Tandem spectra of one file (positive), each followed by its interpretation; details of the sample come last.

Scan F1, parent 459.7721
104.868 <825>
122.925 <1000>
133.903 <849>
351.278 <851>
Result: Likely inorganic or metal-containing ion. RT = 10.6 min CE 53.

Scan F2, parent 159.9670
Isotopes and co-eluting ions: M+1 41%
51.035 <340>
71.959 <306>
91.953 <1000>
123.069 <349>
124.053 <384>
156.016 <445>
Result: Likely inorganic or metal-containing ion. A better scan would help confirm this. RT = 11.8 min CE 53.

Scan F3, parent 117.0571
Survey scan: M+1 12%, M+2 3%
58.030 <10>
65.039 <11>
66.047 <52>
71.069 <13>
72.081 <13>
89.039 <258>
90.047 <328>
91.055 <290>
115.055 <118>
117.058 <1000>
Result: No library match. No confident formula. Losses from the precursor: HCN to 90.047. RT = 9.0 min CE 53.

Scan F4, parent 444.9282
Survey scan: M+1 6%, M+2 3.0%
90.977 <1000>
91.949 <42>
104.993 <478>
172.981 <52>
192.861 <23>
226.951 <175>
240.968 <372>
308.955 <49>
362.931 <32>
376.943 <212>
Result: Likely inorganic or metal-containing ion. RT = 11.2 min CE 53.

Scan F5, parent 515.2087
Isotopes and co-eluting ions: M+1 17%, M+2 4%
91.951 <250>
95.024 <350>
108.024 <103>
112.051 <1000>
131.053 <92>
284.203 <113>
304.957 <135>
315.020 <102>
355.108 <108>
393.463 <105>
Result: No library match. No confident formula. RT = 7.7 min CE 53.

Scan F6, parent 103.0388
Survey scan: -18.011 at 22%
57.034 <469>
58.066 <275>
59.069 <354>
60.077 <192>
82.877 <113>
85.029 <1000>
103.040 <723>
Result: Likely formula C4H6O3 ([M+H]+, ion C4H7O3+). A better scan would help confirm this. RT = 9.6 min CE 53.
Structure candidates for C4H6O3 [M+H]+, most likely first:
4-hydroxy-4-methyloxetan-2-one, CC1(O)CC(=O)O1, p=0.11
3-hydroxybut-3-enoic Acid, C=C(O)CC(=O)O, p=0.06
other, p=0.83
Peak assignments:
m/z 103.040 C4H7O3+ precursor
m/z 85.029 C4H5O2+ (loss of H2O)
m/z 57.034 C3H5O+ (loss of CH2O2)

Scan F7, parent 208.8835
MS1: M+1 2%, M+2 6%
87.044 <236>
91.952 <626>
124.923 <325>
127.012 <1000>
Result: Likely inorganic or metal-containing ion. A better scan would help confirm this. RT = 10.5 min CE 53.

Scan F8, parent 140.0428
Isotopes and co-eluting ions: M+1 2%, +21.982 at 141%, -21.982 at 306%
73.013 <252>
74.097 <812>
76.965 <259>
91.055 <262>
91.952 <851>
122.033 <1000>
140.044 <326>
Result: Ion formula probably C3H7N3NaO2+. RT = 11.7 min CE 53.

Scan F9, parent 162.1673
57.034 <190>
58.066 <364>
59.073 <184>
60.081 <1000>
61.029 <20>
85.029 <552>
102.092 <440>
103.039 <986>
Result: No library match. No confident formula. The spectrum may be mixed. RT = 11.0 min CE 53.

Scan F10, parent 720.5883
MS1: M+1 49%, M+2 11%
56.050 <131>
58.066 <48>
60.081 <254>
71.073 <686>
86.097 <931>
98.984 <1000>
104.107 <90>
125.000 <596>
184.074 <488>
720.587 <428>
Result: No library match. Tentative formulas, best first: C40H83NO7P+, score 0.81; C45H79NNaO4+, score 0.13. If right, neutral C40H82NO7P, [M+H]+. If C40H83NO7P+: fragment formulas: 184.074 C5H15NO4P+, 125.000 C2H6O4P+, 104.107 C5H14NO+, 98.984 H4O4P+, 86.097 C5H12N+, 60.081 C3H10N+, 58.066 C3H8N+, 56.050 C3H6N+. RT = 8.5 min CE 53.

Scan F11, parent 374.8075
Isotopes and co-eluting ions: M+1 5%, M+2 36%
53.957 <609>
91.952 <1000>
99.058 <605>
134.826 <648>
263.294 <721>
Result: Likely inorganic or metal-containing ion. RT = 10.5 min CE 53.

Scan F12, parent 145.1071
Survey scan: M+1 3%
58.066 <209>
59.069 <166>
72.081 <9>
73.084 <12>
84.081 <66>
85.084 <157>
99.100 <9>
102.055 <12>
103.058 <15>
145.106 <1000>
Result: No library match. No confident formula. RT = 9.9 min CE 53.

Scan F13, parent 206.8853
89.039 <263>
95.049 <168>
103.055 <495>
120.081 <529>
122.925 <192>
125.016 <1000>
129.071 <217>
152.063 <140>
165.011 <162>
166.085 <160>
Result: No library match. No confident formula. RT = 10.4 min CE 53.

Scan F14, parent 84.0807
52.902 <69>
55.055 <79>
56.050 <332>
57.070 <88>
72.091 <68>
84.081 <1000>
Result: Likely formula C5H9N ([M+H]+, ion C5H10N+). The spectrum may be mixed. RT = 9.3 min CE 53.
Structure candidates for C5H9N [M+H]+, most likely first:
Pentanenitrile, CCCCC#N, p=0.37
2-methyl-1-azabicyclo[1.1.1]pentane, CC1C2CN1C2, p=0.10
2-methyl-1-pyrroline, CC1=NCCC1, p=0.09
other, p=0.44
Peak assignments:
m/z 84.081 C5H10N+ precursor
m/z 57.070 C4H9+ (loss of HCN)
m/z 56.050 C3H6N+ (loss of C2H4)
m/z 55.055 C4H7+ (loss of CH3N)

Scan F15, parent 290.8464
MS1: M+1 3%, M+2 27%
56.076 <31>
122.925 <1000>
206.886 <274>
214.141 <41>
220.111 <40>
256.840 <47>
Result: Likely inorganic or metal-containing ion. RT = 10.5 min CE 53.

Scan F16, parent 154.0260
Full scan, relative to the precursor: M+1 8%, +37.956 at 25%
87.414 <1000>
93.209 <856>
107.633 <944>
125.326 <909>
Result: The ion is C5H9KNO2+. Another ion of the same compound would help confirm this. Much of the strong signal is not assigned to this ion. RT = 10.3 min CE 53.

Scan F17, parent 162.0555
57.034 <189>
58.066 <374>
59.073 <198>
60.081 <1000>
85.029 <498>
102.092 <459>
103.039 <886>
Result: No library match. No confident formula. The spectrum may be mixed. RT = 11.0 min CE 53.

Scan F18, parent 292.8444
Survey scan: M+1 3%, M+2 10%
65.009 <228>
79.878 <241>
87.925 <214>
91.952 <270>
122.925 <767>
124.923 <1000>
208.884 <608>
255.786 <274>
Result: Likely inorganic or metal-containing ion. RT = 10.5 min CE 53.

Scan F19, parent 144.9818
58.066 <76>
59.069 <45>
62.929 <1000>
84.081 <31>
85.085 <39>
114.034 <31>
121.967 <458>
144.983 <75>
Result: Likely inorganic or metal-containing ion. A better scan would help confirm this. RT = 10.9 min CE 53.

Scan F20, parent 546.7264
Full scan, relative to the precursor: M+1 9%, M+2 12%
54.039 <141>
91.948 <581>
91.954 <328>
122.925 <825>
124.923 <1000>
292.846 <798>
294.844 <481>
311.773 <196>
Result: Likely inorganic or metal-containing ion. RT = 10.6 min CE 53.

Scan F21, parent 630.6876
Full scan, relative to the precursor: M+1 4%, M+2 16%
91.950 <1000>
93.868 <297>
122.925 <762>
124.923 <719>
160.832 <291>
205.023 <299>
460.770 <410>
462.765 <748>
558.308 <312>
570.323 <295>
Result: Likely inorganic or metal-containing ion. RT = 10.7 min CE 53.

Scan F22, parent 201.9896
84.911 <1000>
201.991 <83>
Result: Likely inorganic or metal-containing ion. RT = 10.2 min CE 53.

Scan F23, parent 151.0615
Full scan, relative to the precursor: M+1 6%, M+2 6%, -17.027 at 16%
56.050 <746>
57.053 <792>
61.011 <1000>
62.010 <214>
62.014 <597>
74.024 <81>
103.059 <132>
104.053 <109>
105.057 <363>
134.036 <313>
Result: [M+H]+ of C5H11NO2S, probably Methionine, CSCCC(N)C(=O)O. Likely class: Carboxylic acids and derivatives. What was isolated is the M+1 isotope of that ion. RT = 9.2 min CE 53.

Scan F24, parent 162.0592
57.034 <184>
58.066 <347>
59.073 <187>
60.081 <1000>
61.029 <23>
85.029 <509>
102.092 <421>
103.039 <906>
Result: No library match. No confident formula. The spectrum may be mixed. RT = 11.0 min CE 53.

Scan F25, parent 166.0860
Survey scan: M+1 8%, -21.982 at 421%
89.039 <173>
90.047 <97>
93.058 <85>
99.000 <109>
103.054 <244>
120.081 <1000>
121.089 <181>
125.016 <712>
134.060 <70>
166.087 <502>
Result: Tentatively Phenylalanine, NC(Cc1ccccc1)C(=O)O or a related isomer (C9H11NO2, [M+H]+). RT = 10.9 min CE 53.
Structure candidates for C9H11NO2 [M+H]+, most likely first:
Phenylalanine, NC(Cc1ccccc1)C(=O)O, p=0.45
other, p=0.55
Peak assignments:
m/z 166.087 C9H12NO2+ precursor
m/z 134.060 C8H8NO+ (loss of CH4O)
m/z 121.089 C8H11N+•
m/z 120.081 C8H10N+ (loss of CH2O2)
m/z 103.054 C8H7+ (loss of CH5NO2)
m/z 89.039 C7H5+ (loss of C2H7NO2)

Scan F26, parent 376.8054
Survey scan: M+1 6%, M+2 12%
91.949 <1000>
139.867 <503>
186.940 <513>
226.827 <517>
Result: Likely inorganic or metal-containing ion. RT = 10.5 min CE 53.

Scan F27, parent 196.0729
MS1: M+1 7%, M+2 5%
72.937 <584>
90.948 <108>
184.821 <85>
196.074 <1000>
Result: The ion is C8H15KNO2+. Another ion of the same compound would help confirm this. RT = 10.4 min CE 53.

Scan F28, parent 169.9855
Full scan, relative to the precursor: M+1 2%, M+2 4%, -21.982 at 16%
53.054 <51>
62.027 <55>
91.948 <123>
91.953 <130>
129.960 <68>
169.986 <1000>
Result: Likely inorganic or metal-containing ion. RT = 11.2 min CE 53.

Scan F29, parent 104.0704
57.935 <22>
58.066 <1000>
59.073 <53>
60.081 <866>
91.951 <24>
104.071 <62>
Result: Likely formula C4H9NO2 ([M+H]+, ion C4H10NO2+). The spectrum may be mixed. RT = 11.0 min CE 53.
Peak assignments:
m/z 104.071 C4H10NO2+ precursor
m/z 60.081 C3H10N+ (loss of CO2)
m/z 58.066 C3H8N+ (loss of CH2O2)

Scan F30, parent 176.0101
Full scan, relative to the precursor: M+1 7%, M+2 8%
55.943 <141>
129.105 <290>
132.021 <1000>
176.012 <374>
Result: Ion formula probably C7H7KNO2+. Another ion of the same compound would help confirm this. RT = 10.2 min CE 53.
Peak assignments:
m/z 176.012 C7H7KNO2+ precursor
m/z 132.021 C6H7KN+ (loss of CO2)

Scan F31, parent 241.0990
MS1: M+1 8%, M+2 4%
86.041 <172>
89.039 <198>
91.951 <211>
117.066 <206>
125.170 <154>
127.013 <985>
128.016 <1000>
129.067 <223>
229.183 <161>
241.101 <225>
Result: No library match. No confident formula. RT = 12.6 min CE 53.

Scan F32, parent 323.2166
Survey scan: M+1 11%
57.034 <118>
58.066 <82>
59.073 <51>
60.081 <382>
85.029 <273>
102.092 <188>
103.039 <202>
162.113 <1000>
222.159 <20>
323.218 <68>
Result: Ion formula probably C14H31N2O6+. RT = 9.6 min CE 53.
Peak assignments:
m/z 323.218 C14H31N2O6+ precursor
m/z 162.113 C7H16NO3+ (loss of C7H15NO3)
m/z 103.039 C4H7O3+
m/z 102.092 C5H12NO+
m/z 85.029 C4H5O2+
m/z 60.081 C3H10N+
m/z 58.066 C3H8N+
m/z 57.034 C3H5O+

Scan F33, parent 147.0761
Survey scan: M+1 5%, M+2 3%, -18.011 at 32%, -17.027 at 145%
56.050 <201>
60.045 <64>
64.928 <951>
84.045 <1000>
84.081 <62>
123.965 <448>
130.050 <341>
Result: [M+H]+ of C5H10N2O3, probably Glutamine, NC(=O)CCC(N)C(=O)O. Likely class: Carboxylic acids and derivatives. RT = 13.0 min CE 53.
Structure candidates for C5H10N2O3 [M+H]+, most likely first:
Glutamine, NC(=O)CCC(N)C(=O)O, p=0.89
other, p=0.11
Peak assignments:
m/z 130.050 C5H8NO3+ (loss of NH3)
m/z 84.045 C4H6NO+ (loss of CH5NO2)
m/z 60.045 C2H6NO+ (loss of C3H5NO2)
m/z 56.050 C3H6N+ (loss of C2H5NO3)

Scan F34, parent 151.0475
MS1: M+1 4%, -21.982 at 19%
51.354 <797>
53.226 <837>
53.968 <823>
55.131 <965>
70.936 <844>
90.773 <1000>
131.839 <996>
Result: The ion is C5H8N2NaO2+. Another ion of the same compound would help confirm this. Much of the strong signal is not assigned to this ion. RT = 12.1 min CE 53.

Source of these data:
Species: Rattus norvegicus
Instrument: Thermo Q Exactive Orbitrap
Dose: 15 mg/kg/day
Treatment: fluoxetine
Health: control (group housed)
Time: 3 weeks treatment
Material: serum
Run details: group: Control
Dataset: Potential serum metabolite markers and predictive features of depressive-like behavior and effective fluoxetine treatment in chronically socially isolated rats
